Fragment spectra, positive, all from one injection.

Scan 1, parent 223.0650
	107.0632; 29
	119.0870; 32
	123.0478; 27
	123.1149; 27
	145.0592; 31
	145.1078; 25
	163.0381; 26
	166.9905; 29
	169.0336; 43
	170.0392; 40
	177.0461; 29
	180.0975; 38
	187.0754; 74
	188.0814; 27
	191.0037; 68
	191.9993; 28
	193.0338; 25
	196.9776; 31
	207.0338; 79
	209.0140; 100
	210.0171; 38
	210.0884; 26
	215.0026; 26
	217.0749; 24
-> Precursor loses 3 H2O to 169.0336. Small ions: 119.0870 C9H11+. Eluted at 4.7 min.

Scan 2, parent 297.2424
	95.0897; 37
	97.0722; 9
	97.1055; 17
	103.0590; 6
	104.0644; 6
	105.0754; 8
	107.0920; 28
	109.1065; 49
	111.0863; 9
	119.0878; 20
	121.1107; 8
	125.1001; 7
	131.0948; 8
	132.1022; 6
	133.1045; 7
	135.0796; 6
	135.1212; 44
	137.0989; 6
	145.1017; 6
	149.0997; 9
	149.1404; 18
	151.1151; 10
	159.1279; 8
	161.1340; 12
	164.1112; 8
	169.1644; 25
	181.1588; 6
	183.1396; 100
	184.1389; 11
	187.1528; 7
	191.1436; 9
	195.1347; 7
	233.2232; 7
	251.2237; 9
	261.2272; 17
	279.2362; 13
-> Ion formula C18H33O3+; adduct and structure open. Some main peaks are unassigned, so the spectrum may be mixed. Eluted at 6.5 min.

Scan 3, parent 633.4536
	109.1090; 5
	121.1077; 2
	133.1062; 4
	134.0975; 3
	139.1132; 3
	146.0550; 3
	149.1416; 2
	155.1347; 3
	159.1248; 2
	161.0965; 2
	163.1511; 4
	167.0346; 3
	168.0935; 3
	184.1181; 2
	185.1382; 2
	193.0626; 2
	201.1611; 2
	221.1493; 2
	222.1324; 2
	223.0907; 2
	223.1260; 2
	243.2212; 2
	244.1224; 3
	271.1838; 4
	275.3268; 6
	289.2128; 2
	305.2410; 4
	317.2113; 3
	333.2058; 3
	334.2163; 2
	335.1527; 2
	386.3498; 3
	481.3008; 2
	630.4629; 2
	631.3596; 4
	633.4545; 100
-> Tentative composition C32H66NaO10+. This ion alone may not settle the call. Eluted at 7.3 min.

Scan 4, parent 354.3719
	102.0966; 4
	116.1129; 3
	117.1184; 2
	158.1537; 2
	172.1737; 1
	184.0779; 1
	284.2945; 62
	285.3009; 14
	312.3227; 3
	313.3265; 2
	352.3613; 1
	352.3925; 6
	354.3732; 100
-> Likely amylamine-C18:0, CCCCCCCCCCCCCCCCCC(=O)NCCCCC or a close isomer (C23H47NO, [M+H]+). Eluted at 8.7 min.
Annotated peaks: 354.3732 C23H48NO+ (precursor); 284.2945 C18H38NO+ (C5H10 lost)
Ranked candidates for C23H47NO [M+H]+: amylamine-C18:0, CCCCCCCCCCCCCCCCCC(=O)NCCCCC (0.14); N-(3-methylbutyl)octadecanamide, CCCCCCCCCCCCCCCCCC(=O)NCCC(C)C (0.09); other (0.77)

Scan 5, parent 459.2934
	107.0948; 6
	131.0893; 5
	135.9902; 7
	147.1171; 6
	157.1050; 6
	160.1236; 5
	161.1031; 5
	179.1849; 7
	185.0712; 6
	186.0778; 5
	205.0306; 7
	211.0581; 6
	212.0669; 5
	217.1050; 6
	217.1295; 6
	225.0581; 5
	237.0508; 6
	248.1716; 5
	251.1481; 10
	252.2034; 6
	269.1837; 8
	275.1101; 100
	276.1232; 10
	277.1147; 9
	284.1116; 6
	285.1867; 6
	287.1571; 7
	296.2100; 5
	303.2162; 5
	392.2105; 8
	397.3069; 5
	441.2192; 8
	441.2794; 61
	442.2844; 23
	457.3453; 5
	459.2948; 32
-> Ion C22H44NaO8+, likely [M+Na]+ of C22H44O8; structure open. This scan alone may not settle the call. Eluted at 5.0 min.
Annotated peaks: 459.2948 C22H44NaO8+ (precursor); 303.2162 C16H31O5+; 275.1101 C10H20NaO7+; 217.1050 C8H18NaO5+; 147.1171 C11H15+

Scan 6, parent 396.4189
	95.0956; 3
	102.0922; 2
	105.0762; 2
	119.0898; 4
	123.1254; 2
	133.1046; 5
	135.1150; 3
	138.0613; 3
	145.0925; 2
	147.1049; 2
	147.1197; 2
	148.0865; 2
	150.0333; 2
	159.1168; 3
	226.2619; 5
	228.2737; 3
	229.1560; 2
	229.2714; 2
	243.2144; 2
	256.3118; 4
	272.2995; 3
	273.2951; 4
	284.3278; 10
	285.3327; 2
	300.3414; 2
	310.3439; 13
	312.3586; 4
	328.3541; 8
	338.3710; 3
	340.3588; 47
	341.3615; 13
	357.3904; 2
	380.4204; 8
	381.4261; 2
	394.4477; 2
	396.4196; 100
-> Tentative composition C26H54NO+. Eluted at 9.5 min.

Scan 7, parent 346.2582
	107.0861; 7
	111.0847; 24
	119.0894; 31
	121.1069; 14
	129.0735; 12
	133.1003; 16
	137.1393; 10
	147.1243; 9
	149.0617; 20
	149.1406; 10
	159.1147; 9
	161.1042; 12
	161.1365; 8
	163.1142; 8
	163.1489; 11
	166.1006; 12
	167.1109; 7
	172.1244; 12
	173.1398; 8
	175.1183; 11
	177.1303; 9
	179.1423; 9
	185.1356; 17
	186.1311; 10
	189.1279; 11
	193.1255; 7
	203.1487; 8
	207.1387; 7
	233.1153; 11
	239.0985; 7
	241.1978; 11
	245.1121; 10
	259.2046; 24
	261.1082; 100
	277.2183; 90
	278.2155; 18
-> Small ions: 173.1398 C7H17N4O+, 163.1489 C12H19+, 149.1406 C5H17N4O+, 147.1243 C5H15N4O+, 107.0861 C8H11+. Eluted at 5.4 min.

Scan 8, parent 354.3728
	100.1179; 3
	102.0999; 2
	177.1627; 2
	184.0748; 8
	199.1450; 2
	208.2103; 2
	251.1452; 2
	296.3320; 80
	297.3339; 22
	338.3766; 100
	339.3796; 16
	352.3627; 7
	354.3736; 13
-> Tentative composition C23H48NO+. This spectrum alone may not be enough to confirm it. Eluted at 7.2 min.

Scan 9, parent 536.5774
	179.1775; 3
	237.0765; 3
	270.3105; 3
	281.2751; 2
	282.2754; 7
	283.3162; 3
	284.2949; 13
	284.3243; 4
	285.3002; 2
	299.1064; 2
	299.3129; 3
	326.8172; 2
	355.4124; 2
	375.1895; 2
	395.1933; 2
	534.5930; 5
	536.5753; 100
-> Ion C36H74NO+, likely [M+H]+ of C36H73NO; structure open. Eluted at 11.9 min.

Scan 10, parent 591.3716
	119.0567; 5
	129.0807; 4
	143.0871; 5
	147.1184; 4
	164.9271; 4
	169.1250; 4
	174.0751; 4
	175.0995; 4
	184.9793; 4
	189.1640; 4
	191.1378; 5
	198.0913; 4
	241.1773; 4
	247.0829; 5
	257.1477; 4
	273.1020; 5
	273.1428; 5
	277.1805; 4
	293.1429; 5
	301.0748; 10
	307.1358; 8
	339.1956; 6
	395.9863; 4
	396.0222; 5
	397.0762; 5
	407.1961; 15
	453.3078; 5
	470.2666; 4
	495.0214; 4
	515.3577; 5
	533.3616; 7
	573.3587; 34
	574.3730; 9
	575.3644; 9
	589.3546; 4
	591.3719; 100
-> Small ions: 147.1184 C11H15+, 143.0871 C11H11+. Eluted at 5.0 min.

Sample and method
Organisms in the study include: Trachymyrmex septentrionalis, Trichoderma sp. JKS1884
Instrument: maXis
Study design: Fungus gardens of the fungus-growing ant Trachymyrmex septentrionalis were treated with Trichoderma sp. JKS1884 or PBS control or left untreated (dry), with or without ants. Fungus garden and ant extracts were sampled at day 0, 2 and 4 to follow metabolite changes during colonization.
Time: day 4
Extract: dichloromethane:methanol 2:1
Treatment: PBS control
Material: fungus garden
Title: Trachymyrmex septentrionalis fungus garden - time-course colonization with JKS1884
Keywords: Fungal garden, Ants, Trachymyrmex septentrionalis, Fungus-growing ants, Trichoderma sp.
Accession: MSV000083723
